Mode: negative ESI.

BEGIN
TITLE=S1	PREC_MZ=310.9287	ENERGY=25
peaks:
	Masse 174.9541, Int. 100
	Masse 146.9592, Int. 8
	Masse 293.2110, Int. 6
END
Likely inorganic or metal-containing ion. Eluted at 649 s.

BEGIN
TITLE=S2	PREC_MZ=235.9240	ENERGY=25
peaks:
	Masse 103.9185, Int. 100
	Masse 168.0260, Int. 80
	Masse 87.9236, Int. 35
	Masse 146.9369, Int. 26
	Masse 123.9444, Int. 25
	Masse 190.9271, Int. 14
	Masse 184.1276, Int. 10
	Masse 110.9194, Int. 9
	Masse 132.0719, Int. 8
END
Likely inorganic or metal-containing ion. Eluted at 649 s.

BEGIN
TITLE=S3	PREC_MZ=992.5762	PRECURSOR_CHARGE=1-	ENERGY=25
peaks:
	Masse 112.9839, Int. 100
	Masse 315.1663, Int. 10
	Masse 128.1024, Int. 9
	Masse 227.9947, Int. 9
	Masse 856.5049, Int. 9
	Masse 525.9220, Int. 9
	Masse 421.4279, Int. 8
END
Tentative composition C51H86F3NO12P-. This ion alone may not settle the call. Eluted at 649 s.

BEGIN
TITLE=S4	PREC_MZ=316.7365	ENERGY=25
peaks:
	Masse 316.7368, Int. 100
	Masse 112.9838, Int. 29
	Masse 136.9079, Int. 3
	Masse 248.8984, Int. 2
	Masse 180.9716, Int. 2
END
Likely inorganic or metal-containing ion. Eluted at 649 s.

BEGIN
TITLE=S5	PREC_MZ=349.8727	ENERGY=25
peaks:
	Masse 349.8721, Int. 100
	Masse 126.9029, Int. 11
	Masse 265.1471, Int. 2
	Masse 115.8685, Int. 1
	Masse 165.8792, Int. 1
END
Likely inorganic or metal-containing ion. Eluted at 650 s.

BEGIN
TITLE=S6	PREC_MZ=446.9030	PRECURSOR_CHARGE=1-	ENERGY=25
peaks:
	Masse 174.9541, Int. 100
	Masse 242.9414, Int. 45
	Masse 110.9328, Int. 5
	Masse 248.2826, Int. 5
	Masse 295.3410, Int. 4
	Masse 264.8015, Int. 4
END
Likely inorganic or metal-containing ion. Eluted at 650 s.

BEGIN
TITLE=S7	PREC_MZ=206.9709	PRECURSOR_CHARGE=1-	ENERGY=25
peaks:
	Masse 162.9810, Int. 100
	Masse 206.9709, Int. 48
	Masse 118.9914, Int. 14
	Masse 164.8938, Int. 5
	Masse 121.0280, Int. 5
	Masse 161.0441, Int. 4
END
Likely inorganic or metal-containing ion. This scan alone may not settle the call. Eluted at 651 s.

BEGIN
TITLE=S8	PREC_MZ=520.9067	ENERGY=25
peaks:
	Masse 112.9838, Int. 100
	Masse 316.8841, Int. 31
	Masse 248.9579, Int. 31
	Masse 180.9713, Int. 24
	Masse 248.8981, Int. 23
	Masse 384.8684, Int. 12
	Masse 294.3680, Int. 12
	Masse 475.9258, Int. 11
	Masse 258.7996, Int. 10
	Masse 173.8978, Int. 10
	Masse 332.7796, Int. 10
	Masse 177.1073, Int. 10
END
Likely inorganic or metal-containing ion. Eluted at 651 s.

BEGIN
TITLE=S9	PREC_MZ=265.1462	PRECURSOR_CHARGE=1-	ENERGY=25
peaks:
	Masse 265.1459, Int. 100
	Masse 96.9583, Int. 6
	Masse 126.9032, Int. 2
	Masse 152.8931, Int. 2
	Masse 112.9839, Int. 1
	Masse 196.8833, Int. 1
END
Likely inorganic or metal-containing ion. Eluted at 652 s.

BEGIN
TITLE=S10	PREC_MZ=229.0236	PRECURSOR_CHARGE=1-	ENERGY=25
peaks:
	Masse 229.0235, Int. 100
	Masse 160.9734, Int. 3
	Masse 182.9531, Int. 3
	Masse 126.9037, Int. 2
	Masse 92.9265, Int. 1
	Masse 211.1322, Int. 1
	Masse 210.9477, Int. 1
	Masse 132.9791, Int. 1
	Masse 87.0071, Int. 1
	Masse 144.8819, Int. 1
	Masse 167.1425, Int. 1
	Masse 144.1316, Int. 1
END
Likely inorganic or metal-containing ion. Eluted at 652 s.

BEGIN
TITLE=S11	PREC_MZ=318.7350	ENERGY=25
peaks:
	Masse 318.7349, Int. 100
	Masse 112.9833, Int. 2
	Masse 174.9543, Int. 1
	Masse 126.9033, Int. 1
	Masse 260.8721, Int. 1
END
Likely inorganic or metal-containing ion. Eluted at 652 s.

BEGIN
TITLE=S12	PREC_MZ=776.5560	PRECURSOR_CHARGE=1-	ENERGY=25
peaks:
	Masse 331.2622, Int. 100 C22H35O2-
	Masse 776.5520, Int. 23 C45H79NO7P- precursor
	Masse 462.2937, Int. 7
	Masse 327.2304, Int. 6 C22H31O2-
	Masse 110.9246, Int. 6
END
Likely the lipid PE O-40:6 (C45H80NO7P, [M-H]-). Eluted at 653 s.

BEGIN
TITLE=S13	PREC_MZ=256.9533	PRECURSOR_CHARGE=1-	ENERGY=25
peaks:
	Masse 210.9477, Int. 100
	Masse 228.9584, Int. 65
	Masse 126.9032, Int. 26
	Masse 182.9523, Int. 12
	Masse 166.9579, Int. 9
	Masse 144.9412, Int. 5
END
Likely inorganic or metal-containing ion. Eluted at 653 s.

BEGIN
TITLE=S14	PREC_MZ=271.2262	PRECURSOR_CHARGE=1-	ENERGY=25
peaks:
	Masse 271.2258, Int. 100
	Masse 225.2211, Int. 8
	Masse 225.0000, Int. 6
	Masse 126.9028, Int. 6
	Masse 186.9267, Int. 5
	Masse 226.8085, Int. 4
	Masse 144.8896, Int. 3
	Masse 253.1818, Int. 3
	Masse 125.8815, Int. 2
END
Tentative composition C16H31O3-. Eluted at 653 s.

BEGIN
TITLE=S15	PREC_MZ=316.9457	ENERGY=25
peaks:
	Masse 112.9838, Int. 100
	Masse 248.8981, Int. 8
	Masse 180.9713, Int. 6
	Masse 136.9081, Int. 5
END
Likely inorganic or metal-containing ion. The spectrum may be mixed. Eluted at 653 s.

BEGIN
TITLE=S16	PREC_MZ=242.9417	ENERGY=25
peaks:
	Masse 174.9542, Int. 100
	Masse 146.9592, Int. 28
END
Likely inorganic or metal-containing ion. This scan alone may not settle the call. Eluted at 654 s.

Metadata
Organism: Mus musculus
Mass spectrometer: Thermo Q Exactive Plus Orbitrap
Preparation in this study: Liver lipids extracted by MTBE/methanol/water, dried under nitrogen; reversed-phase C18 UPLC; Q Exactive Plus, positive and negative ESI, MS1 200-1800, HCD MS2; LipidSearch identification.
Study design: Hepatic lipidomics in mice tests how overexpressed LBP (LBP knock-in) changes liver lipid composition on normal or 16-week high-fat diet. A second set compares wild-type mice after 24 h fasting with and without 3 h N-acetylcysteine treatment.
Treatment: high-fat diet
Time: 16 weeks
Method: negative mode, reversed phase C18
Genotype: LBP overexpression knock-in (LBP KI/KI)
Material: liver
Project: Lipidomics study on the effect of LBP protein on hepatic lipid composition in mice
